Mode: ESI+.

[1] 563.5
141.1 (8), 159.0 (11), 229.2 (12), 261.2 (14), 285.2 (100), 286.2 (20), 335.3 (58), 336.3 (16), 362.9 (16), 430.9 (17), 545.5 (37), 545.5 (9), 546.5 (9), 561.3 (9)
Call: Best ion formula, uncertain: C34H68NaO4+. This ion alone may not settle the call. Estimated probability 0.73. RT 608 s.

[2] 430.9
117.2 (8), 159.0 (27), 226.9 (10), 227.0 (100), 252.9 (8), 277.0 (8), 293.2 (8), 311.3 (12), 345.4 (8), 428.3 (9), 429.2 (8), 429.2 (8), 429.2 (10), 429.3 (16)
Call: Reads as inorganic or metal-containing ion. This scan alone may not settle the call. Estimated probability 0.58. RT 638 s.

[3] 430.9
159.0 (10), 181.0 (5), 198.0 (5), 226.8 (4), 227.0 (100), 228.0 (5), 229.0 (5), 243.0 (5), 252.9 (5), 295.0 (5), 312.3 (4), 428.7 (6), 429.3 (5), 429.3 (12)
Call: Reads as inorganic or metal-containing ion. Estimated probability 0.80. RT 683 s.

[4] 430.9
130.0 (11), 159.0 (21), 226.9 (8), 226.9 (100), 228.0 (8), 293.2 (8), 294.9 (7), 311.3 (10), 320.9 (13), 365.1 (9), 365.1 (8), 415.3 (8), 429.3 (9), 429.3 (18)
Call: Reads as inorganic or metal-containing ion. This scan alone may not settle the call. Estimated probability 0.78. RT 684 s.

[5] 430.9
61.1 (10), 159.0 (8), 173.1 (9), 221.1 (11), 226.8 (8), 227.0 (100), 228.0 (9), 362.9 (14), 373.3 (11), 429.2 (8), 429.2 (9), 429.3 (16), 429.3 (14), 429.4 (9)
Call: Reads as inorganic or metal-containing ion. This scan alone may not settle the call. Estimated probability 0.61. RT 717 s.

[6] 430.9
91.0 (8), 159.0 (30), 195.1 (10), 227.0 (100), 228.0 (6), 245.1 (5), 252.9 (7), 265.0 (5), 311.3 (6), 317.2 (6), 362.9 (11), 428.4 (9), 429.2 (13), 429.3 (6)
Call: Reads as inorganic or metal-containing ion. Estimated probability 0.80. RT 748 s.

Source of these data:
Organism or sample type: Cyanobacteria
Mass spectrometer: maXis
Study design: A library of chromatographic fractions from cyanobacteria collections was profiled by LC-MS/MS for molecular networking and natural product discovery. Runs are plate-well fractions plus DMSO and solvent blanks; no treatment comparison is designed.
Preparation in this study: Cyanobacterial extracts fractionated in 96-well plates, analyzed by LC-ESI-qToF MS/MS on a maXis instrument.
This injection: method: LC-ESI-qToF MS/MS, maXis
Title: Cyanobacteria
Accession: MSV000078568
